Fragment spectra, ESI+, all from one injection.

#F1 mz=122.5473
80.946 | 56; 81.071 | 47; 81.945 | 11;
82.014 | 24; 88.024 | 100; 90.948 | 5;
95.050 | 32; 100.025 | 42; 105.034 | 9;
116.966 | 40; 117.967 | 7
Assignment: Unknown. Observed at 4.7 min.

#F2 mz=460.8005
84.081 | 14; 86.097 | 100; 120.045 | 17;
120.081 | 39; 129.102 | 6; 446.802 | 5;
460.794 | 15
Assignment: Small ions: 120.081 C8H10N+, 86.097 C5H12N+, 84.081 C5H10N+. Commonly read as 120.081 (phenylalanine immonium), 86.097 (leucine or isoleucine immonium), though other structures fit. Observed at 4.7 min.

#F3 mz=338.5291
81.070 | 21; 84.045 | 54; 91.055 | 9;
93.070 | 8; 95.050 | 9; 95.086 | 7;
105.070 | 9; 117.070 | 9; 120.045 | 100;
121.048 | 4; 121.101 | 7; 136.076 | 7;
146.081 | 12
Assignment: Small ions: 136.076 C8H10NO+, 121.101 C9H13+, 117.070 C9H9+, 105.070 C8H9+, 95.086 C7H11+, 95.050 C6H7O+, 93.070 C7H9+, 91.055 C7H7+, 84.045 C4H6NO+, 81.070 C6H9+. Commonly read as 84.045 (glutamate or glutamine fragment), though other structures fit. Observed at 4.7 min.

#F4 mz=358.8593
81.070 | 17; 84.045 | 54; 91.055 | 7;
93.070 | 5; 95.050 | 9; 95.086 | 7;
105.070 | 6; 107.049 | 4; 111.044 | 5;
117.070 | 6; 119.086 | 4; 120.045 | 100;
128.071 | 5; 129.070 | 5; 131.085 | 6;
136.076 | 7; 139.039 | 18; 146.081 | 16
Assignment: Small ions: 146.081 C6H12NO3+, 139.039 C7H7O3+, 136.076 C8H10NO+, 131.085 C10H11+, 129.070 C10H9+, 128.071 C6H10NO2+, 117.070 C9H9+, 111.044 C6H7O2+, 105.070 C8H9+, 95.086 C7H11+, 95.050 C6H7O+, 93.070 C7H9+, 91.055 C7H7+, 84.045 C4H6NO+, 81.070 C6H9+. Commonly read as 84.045 (glutamate or glutamine fragment), though other structures fit. Observed at 4.8 min.

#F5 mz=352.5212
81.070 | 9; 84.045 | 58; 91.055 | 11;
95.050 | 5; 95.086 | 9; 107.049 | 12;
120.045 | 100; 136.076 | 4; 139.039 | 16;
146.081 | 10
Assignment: Small ions: 146.081 C6H12NO3+, 139.039 C7H7O3+, 107.049 C7H7O+, 95.086 C7H11+, 91.055 C7H7+, 84.045 C4H6NO+, 81.070 C6H9+. Commonly read as 84.045 (glutamate or glutamine fragment), though other structures fit. Observed at 4.8 min.

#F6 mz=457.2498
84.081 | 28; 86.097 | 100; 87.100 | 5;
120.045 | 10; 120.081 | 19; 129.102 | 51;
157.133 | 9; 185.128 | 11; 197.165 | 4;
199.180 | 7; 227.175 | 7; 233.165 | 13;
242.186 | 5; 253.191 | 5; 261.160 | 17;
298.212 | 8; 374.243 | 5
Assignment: Small ions: 157.133 C8H17N2O+, 129.102 C6H13N2O+, 120.081 C8H10N+, 86.097 C5H12N+, 84.081 C5H10N+. Commonly read as 120.081 (phenylalanine immonium), 86.097 (leucine or isoleucine immonium), 84.081 (lysine or pipecolate immonium), though other structures fit. Tentative formulas, best first: C17H37N4O10+ (score 0.19, explains 86%). Observed at 4.8 min.

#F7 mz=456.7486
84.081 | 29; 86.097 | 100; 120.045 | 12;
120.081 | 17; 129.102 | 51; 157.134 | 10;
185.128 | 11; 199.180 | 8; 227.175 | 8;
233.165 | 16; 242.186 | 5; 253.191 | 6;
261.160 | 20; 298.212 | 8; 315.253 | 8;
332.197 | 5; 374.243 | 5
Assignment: Small ions: 157.134 C8H17N2O+, 129.102 C6H13N2O+, 120.081 C8H10N+, 86.097 C5H12N+, 84.081 C5H10N+. Commonly read as 120.081 (phenylalanine immonium), 86.097 (leucine or isoleucine immonium), 84.081 (lysine or pipecolate immonium), though other structures fit. Observed at 4.8 min.

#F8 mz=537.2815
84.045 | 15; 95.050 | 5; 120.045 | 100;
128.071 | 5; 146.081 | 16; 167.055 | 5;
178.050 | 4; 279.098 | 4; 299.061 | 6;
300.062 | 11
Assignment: Small ions: 146.081 C6H12NO3+, 84.045 C4H6NO+. Observed at 4.8 min.

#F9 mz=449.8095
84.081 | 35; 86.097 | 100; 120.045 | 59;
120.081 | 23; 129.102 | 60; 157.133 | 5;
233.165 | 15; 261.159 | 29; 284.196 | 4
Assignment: Small ions: 129.102 C6H13N2O+, 120.081 C8H10N+, 86.097 C5H12N+, 84.081 C5H10N+. Commonly read as 120.081 (phenylalanine immonium), 86.097 (leucine or isoleucine immonium), 84.081 (lysine or pipecolate immonium), though other structures fit. Observed at 4.9 min.

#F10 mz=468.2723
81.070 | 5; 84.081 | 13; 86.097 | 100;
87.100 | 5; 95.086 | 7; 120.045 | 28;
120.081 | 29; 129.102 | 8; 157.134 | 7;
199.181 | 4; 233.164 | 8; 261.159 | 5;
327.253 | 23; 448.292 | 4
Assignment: Small ions: 157.134 C8H17N2O+, 129.102 C6H13N2O+, 120.081 C8H10N+, 95.086 C7H11+, 86.097 C5H12N+, 84.081 C5H10N+. Commonly read as 120.081 (phenylalanine immonium), 86.097 (leucine or isoleucine immonium), though other structures fit. Observed at 4.9 min.

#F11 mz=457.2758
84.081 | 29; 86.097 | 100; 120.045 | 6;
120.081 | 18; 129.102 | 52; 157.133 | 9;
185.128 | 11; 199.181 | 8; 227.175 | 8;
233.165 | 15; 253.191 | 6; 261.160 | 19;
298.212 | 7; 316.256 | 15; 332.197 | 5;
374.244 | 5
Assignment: Tentatively the lipid LPE 15:0;O (C20H42NO8P, [M+H]+). What was isolated is the M+1 isotope of that ion. Observed at 4.9 min.

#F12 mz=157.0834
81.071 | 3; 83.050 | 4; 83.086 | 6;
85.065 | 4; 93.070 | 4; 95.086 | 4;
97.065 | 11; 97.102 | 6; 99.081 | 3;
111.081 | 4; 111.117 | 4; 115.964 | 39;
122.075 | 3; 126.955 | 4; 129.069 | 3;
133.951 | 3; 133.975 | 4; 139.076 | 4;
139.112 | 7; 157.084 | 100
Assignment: Small ions: 85.065 C5H9O+, 83.050 C5H7O+. Observed at 4.9 min.

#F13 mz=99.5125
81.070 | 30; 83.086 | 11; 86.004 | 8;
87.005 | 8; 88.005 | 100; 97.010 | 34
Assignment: No annotation. Observed at 4.9 min.

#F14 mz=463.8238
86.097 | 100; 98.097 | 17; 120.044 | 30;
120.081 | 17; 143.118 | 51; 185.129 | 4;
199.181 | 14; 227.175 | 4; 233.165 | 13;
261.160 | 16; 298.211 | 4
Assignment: Small ions: 143.118 C7H15N2O+, 120.081 C8H10N+, 98.097 C6H12N+, 86.097 C5H12N+. Commonly read as 120.081 (phenylalanine immonium), 86.097 (leucine or isoleucine immonium), though other structures fit. Observed at 4.9 min.

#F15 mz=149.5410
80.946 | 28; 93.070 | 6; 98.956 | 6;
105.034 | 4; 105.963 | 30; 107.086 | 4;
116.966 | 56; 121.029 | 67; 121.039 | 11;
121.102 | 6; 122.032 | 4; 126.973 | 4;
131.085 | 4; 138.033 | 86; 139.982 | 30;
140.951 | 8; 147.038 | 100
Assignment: No confident match or formula. Observed at 5.0 min.

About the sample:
Species: Streptomyces albus
MS platform: Q Exactive
Preparation in this study: Grown on ISP2 agar 6 days; extracted with butanol or methanol; Q Exactive LC-MS/MS.
Medium: ISP2 agar
Time: 6 days
Strain: J1074
Project: Streptomyces albus J1074
Accession: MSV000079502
